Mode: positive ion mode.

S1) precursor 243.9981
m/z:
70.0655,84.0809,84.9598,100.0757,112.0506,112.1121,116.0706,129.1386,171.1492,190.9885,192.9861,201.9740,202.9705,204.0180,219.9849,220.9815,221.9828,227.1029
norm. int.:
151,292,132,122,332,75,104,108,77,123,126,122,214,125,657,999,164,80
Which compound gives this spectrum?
Likely iron adduct ion: FeC7H12N2O2S+. RT 0.3 min.

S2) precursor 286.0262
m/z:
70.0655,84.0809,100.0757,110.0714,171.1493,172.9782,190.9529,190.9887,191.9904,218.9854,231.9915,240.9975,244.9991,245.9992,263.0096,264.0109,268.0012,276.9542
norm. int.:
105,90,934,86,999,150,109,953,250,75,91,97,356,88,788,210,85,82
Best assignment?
By mass alone: 84.0809 C5H10N+, 70.0655 C4H8N+. No formula scored well. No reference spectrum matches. RT 0.3 min.

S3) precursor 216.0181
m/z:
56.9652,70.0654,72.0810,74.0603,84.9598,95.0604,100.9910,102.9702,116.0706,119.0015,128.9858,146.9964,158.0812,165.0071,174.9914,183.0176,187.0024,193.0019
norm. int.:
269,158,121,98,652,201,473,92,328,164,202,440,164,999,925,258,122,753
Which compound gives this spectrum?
Likely calcium adduct ion: CaC6H10NO5+. RT 0.3 min.

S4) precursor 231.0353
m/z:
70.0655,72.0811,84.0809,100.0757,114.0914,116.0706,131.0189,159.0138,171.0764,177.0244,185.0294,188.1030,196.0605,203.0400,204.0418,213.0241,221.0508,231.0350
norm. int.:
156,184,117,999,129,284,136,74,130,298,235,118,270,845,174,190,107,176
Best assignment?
Mass differences fit H2O to 213.0241, CO to 203.0400, CH2O2 to 185.0294. Candidate ion formulas, none certain: C9H12ClN2OS+ (50% of fragment height). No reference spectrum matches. RT 0.3 min.

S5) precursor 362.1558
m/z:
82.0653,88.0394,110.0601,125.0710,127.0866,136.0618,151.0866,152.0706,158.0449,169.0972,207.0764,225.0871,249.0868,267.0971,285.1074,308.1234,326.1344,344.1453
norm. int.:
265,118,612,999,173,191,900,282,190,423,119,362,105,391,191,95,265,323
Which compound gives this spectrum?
Mass differences fit H2O to 344.1453, 2 H2O to 326.1344. Candidate ion formulas, none certain: C14H24N3O8+ (92% of fragment height). If right, neutral C14H23N3O8, [M+H]+. Assuming C14H24N3O8+: fragment formulas: 151.0866 C8H11N2O+, 125.0710 C6H9N2O+. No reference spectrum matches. RT 0.4 min.

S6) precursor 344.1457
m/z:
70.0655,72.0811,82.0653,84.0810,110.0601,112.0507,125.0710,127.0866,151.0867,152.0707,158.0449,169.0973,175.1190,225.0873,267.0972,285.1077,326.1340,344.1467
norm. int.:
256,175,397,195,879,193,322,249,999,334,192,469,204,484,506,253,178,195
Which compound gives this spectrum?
Mass differences fit H2O to 326.1340. Fragments: 267.0972 C12H15N2O5+, 225.0873 C10H13N2O4+, 169.0973 C8H13N2O2+, 151.0867 C8H11N2O+, 110.0601 C6H8NO+, 82.0653 C5H8N+. Best ion formula, uncertain: C14H22N3O7+. RT 0.4 min.

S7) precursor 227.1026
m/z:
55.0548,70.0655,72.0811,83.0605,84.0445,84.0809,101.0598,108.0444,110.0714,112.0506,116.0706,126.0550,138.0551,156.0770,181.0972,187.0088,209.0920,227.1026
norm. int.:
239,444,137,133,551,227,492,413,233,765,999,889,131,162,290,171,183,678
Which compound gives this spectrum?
Mass differences fit H2O to 209.0920, CH2O2 to 181.0972. Main product ions: 126.0550 C6H8NO2+, 116.0706 C5H10NO2+. C10H15N2O4+; most likely C10H14N2O4 as [M+H]+. No structure assigned. Likely class: Carboxylic acids and derivatives. RT 0.4 min.

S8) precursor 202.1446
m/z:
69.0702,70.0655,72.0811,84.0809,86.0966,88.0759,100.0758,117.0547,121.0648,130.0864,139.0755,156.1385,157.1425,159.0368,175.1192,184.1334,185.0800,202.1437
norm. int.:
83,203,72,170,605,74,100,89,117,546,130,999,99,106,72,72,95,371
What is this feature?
Mass differences fit CH2O2 to 156.1385. Fragment formulas: 156.1385 C9H18NO+, 86.0966 C5H12N+. C10H20NO3+; most likely C10H19NO3 as [M+H]+. No structure assigned. Likely class: Carboxylic acids and derivatives. RT 0.5 min.

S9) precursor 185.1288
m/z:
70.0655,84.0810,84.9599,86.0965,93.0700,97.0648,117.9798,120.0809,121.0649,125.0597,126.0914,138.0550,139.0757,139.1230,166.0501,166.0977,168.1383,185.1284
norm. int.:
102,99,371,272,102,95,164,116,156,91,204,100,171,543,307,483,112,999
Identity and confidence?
Mass differences fit CH2O2 to 139.1230. Fragments: 139.1230 C8H15N2+, 139.0757 C8H11O2+, 126.0914 C7H12NO+, 121.0649 C8H9O+, 120.0809 C8H10N+, 86.0965 C5H12N+. Best ion formula, uncertain: C9H17N2O2+. RT 0.5 min.

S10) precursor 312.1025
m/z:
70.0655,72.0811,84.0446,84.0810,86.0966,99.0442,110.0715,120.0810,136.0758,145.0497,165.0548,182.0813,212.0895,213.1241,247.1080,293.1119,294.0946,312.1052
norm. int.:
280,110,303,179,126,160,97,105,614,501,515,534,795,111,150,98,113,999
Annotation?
By mass alone: 120.0810 C8H10N+, 86.0966 C5H12N+, 84.0810 C5H10N+, 84.0446 C4H6NO+, 72.0811 C4H10N+, 70.0655 C4H8N+. No formula scored well. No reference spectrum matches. RT 0.6 min.

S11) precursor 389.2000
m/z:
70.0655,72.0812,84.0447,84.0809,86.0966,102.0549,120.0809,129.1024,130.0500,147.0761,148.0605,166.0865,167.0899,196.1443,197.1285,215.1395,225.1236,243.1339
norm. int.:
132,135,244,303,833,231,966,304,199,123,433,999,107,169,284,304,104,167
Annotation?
By mass alone: 130.0500 C5H8NO3+, 120.0809 C8H10N+, 102.0549 C4H8NO2+, 86.0966 C5H12N+, 84.0809 C5H10N+, 84.0447 C4H6NO+, 72.0812 C4H10N+, 70.0655 C4H8N+. No formula scored well. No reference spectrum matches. RT 0.6 min.

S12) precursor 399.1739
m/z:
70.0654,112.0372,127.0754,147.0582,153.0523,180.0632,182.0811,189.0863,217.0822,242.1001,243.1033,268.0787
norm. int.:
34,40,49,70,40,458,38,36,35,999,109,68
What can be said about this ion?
Best ion formula, uncertain: C16H28N2NaO8+. This ion alone may not settle the call. RT 0.6 min.

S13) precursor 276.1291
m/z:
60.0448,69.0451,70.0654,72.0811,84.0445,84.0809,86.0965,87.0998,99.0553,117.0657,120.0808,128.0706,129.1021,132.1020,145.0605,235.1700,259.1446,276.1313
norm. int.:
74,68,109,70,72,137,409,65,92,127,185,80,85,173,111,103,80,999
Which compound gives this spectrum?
By mass alone: 145.0605 C5H9N2O3+, 117.0657 C4H9N2O2+, 99.0553 C4H7N2O+, 72.0811 C4H10N+, 70.0654 C4H8N+, 69.0451 C3H5N2+, 60.0448 C2H6NO+. No formula scored well. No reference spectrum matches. RT 0.7 min.

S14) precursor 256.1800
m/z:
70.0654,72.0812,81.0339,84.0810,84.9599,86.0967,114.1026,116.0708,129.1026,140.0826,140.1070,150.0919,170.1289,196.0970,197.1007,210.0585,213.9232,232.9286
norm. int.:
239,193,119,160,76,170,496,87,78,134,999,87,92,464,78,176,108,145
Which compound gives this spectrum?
By mass alone: 86.0967 C5H12N+, 84.0810 C5H10N+, 72.0812 C4H10N+, 70.0654 C4H8N+. No formula scored well. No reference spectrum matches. RT 0.7 min.

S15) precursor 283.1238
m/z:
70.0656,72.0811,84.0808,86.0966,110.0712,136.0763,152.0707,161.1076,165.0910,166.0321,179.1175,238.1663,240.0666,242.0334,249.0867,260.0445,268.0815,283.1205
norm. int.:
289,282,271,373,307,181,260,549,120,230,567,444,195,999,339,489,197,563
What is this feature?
By mass alone: 161.1076 C10H13N2+, 136.0763 C8H10NO+, 86.0966 C5H12N+, 84.0808 C5H10N+, 72.0811 C4H10N+, 70.0656 C4H8N+. No formula scored well. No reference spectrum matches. RT 0.8 min.

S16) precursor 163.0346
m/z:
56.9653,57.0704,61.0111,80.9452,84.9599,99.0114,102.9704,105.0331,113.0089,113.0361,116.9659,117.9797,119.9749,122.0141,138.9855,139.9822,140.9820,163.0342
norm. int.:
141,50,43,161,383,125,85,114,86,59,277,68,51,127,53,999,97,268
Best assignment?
Reads as inorganic or metal-containing ion. RT 0.8 min.

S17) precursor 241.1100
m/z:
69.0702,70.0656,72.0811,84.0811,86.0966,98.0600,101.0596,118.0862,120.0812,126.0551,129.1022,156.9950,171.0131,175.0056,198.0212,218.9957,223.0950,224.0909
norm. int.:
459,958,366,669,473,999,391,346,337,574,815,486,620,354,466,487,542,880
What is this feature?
By mass alone: 120.0812 C8H10N+, 86.0966 C5H12N+, 84.0811 C5H10N+, 72.0811 C4H10N+, 70.0656 C4H8N+, 69.0702 C5H9+. No formula scored well. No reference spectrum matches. RT 0.9 min.

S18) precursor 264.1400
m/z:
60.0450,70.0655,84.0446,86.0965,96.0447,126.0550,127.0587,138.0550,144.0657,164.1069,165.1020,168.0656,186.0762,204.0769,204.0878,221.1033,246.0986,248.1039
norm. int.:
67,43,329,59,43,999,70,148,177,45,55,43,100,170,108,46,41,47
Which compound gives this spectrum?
By mass alone: 86.0965 C5H12N+, 84.0446 C4H6NO+, 60.0450 C2H6NO+. No formula scored well. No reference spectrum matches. RT 0.9 min.

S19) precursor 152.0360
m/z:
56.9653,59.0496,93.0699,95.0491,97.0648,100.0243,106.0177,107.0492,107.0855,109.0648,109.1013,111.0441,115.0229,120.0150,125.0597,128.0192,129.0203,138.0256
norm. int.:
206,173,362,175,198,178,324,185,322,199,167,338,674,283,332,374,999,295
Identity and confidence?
No formula scored well. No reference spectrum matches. RT 1.0 min.

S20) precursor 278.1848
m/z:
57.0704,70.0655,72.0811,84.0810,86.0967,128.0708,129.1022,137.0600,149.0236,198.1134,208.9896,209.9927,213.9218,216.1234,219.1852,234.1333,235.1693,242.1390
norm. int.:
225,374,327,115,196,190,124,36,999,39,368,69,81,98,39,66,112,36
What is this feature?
By mass alone: 86.0967 C5H12N+, 84.0810 C5H10N+, 72.0811 C4H10N+, 70.0655 C4H8N+, 57.0704 C4H9+. No formula scored well. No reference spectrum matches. RT 1.1 min.

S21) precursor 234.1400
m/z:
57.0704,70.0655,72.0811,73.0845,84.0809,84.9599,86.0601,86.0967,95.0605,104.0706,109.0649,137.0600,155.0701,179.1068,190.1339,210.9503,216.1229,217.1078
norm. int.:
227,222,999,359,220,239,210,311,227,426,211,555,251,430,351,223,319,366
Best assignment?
No formula scored well. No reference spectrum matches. RT 1.3 min.

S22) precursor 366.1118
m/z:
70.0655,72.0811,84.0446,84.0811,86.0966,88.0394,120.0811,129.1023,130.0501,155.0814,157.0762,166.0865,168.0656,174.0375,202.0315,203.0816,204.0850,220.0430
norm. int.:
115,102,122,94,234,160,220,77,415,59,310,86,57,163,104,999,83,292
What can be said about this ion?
Main product ions: 220.0430 C11H10NO2S+, 203.0816 C11H11N2O2+, 157.0762 C10H9N2+, 130.0501 C5H8NO3+. Best ion formula, uncertain: C16H20N3O5S+. RT 1.5 min.
Candidates for C16H19N3O5S [M+H]+, with the chance of each: CC(=O)NC(CSC(c1c[nH]c2ccccc12)C(N)C(=O)O)C(=O)O (in silico) 0.17; not listed 0.83

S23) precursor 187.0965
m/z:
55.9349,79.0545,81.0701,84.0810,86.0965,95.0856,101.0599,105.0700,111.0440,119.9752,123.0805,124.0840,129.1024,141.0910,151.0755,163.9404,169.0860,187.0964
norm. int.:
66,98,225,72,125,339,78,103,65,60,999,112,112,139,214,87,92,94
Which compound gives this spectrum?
Mass differences fit 2 H2O to 151.0755, CH2O2 to 141.0910, CH2O2 + H2O to 123.0805. By mass alone: 95.0856 C7H11+, 84.0810 C5H10N+, 81.0701 C6H9+, 79.0545 C6H7+. No formula scored well. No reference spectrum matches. RT 1.6 min.

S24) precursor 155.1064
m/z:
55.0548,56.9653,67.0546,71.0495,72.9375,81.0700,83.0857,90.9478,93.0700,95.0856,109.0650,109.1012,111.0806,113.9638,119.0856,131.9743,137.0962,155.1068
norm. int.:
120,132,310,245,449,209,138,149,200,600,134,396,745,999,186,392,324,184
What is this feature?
Mass differences fit H2O to 137.0962, 2 H2O to 119.0856, CH2O2 to 109.1012, C2H4O2 to 95.0856. Fragments: 111.0806 C7H11O+, 95.0856 C7H11+. Ion formula C9H15O2+; adduct and structure open. RT 1.6 min.
Candidates, with the chance of each: 5-pentyl-3H-furan-2-one, CCCCCC1=CCC(=O)O1 as [M+H]+ 0.09; 4-oxononanoic acid, CCCCCC(=O)CCC(=O)O as [M+H-H2O]+ 0.06; not listed 0.85

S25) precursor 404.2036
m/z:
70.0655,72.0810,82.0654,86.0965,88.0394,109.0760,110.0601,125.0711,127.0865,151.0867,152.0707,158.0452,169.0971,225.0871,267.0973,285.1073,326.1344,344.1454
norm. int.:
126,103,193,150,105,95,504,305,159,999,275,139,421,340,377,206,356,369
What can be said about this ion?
By mass alone: 109.0760 C6H9N2+, 88.0394 C3H6NO2+, 86.0965 C5H12N+, 82.0654 C5H8N+, 72.0810 C4H10N+, 70.0655 C4H8N+. No formula scored well. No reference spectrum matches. RT 1.6 min.

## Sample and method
Sample origin: Rattus norvegicus
MS platform: Q Exactive
Run details: material: feces
Project: ONR RatStudy
Keywords: Sleep Deprivation
